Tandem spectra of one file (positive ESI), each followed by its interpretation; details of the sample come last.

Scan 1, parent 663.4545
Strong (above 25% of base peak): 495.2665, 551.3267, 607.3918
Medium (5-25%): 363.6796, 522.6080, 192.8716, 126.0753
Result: Ion formula C42H64O4P+; adduct and structure open. This scan alone may not settle the call. Elutes at 23.9 min. Energy setting: 25.

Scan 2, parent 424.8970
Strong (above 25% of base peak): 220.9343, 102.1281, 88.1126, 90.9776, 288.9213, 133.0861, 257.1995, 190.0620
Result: Reads as inorganic or metal-containing ion. (p = 0.80) The spectrum may be mixed. Elutes at 23.9 min. Energy setting: 25.

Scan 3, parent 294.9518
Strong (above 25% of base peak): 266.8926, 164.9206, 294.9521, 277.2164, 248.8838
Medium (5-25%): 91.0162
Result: Reads as inorganic or metal-containing ion. (p = 0.80) The spectrum may be mixed. Elutes at 24.0 min. Energy setting: 25.

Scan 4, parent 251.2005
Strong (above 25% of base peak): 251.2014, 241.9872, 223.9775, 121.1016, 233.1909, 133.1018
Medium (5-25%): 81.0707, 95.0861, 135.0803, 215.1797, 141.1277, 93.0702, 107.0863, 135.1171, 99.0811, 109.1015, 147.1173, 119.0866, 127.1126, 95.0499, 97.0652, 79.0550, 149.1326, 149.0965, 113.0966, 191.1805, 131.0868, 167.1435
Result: Ion formula C16H27O2+; adduct and structure open. (p = 1.00). Elutes at 24.0 min. Energy setting: 25.
Assigned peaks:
- 251.2014: precursor
- 233.1909: C16H25O+ (loss of H2O)
- 215.1797: C16H23+ (loss of 2 H2O)
- 191.1805: C14H23+ (loss of C2H4O2)
- 167.1435: C11H19O+ (loss of C5H8O)
- 149.1326: C11H17+ (loss of C5H10O2)
- 149.0965: C10H13O+ (loss of C6H14O)
- 147.1173: C11H15+ (loss of C5H12O2)
- 141.1277: C9H17O+ (loss of C7H10O)
- 135.1171: C10H15+ (loss of C6H12O2)
- 135.0803: C9H11O+ (loss of C7H16O)
- 133.1018: C10H13+ (loss of C6H14O2)
- 131.0868: C10H11+ (loss of C6H16O2)
- 127.1126: C8H15O+ (loss of C8H12O)
- 121.1016: C9H13+ (loss of C7H14O2)
- 119.0866: C9H11+ (loss of C7H16O2)
- 113.0966: C7H13O+ (loss of C9H14O)
- 109.1015: C8H13+ (loss of C8H14O2)
- 107.0863: C8H11+ (loss of C8H16O2)
- 99.0811: C6H11O+ (loss of C10H16O)
- 97.0652: C6H9O+ (loss of C10H18O)
- 95.0861: C7H11+ (loss of C9H16O2)
- 95.0499: C6H7O+ (loss of C10H20O)
- 93.0702: C7H9+ (loss of C9H18O2)
- 81.0707: C6H9+ (loss of C10H18O2)
- 79.0550: C6H7+ (loss of C10H20O2)

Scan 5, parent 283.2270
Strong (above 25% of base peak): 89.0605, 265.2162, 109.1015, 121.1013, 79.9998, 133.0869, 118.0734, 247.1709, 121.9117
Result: Tentative composition C17H31O3+. (p = 0.88) The spectrum may be mixed. Elutes at 24.0 min. Energy setting: 25.
Assigned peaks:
- 121.1013: C9H13+ (loss of C8H18O3)
- 109.1015: C8H13+ (loss of C9H18O3)

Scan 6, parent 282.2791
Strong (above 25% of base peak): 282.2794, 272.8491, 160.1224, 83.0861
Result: Ion formula C18H36NO+; adduct and structure open. Elutes at 23.9 min. Energy setting: 25.

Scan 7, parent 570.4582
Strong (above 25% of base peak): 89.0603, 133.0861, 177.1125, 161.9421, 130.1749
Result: Tentative composition C29H64NO9+. (p = 0.53). Elutes at 24.0 min. Energy setting: 25.
Assigned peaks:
- 177.1125: C8H17O4+
- 133.0861: C6H13O3+
- 89.0603: C4H9O2+

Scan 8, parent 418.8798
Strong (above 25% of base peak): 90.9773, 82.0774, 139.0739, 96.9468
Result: Reads as inorganic or metal-containing ion. This scan alone may not settle the call. (p = 0.78). Elutes at 24.0 min. Energy setting: 25.

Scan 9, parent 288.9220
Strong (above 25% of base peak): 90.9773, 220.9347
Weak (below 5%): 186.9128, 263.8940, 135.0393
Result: Reads as inorganic or metal-containing ion. (p = 0.65). Elutes at 23.9 min. Energy setting: 25.

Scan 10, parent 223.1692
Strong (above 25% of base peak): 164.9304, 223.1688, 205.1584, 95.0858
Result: Ion formula C14H23O2+; adduct and structure open. This scan alone may not settle the call. Elutes at 23.9 min. Energy setting: 25.

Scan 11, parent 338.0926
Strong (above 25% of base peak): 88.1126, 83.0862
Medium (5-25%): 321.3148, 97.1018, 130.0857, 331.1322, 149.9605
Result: Fragments with one fitting formula: 97.1018 C7H13+, 88.1126 C5H14N+, 83.0862 C6H11+. No confident formula. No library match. The spectrum may be mixed. Elutes at 23.9 min. Energy setting: 25.

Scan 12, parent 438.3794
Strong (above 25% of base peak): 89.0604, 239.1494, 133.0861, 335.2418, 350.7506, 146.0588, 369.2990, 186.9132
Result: C23H52NO6+; most likely C23H48O6 as [M+NH4]+. No structure assigned. This scan alone may not settle the call. (p = 0.86). Elutes at 23.9 min. Energy setting: 25.
Assigned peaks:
- 239.1494: C10H23O6+ (loss of C13H29N)
Ranked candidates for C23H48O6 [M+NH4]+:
- 2-[2-[2-[2-(2-tridecoxyethoxy)ethoxy]ethoxy]ethoxy]ethanol, CCCCCCCCCCCCCOCCOCCOCCOCCOCCO, p=0.12
- CCCCCCCCCCCC(C)OCCOCCOCCOCCOCCO (in silico), p=0.04
- none of these, p=0.84

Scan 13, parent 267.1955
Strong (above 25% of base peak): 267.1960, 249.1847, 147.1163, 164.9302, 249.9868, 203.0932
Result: Ion formula C16H27O3+; adduct and structure open. This scan alone may not settle the call. Elutes at 23.9 min. Energy setting: 25.

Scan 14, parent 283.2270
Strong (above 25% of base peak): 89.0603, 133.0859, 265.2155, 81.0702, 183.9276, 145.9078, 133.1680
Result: Tentative composition C17H31O3+. (p = 0.74) The spectrum may be mixed. Elutes at 23.9 min. Energy setting: 25.
Assigned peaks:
- 81.0702: C6H9+

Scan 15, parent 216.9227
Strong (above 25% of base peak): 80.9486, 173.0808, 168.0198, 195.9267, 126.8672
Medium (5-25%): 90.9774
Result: Reads as inorganic or metal-containing ion. (p = 0.65) The spectrum may be mixed. Elutes at 24.0 min. Energy setting: 25.

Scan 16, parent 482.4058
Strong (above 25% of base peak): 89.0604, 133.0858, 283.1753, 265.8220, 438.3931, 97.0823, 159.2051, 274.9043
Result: Ion formula C25H56NO7+; adduct and structure open. This scan alone may not settle the call. Elutes at 23.9 min. Energy setting: 25.

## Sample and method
Source: Homo sapiens
Instrument: Thermo Q Exactive Orbitrap
Run details: a blank or control run
Sample: strain: RCC4; medium: DMEM with 10% fetal bovine serum; method: positive ion mode; genotype: control shRNA (shNC); material: renal cancer cells; extract: methanol-chloroform lipid extraction
Dataset: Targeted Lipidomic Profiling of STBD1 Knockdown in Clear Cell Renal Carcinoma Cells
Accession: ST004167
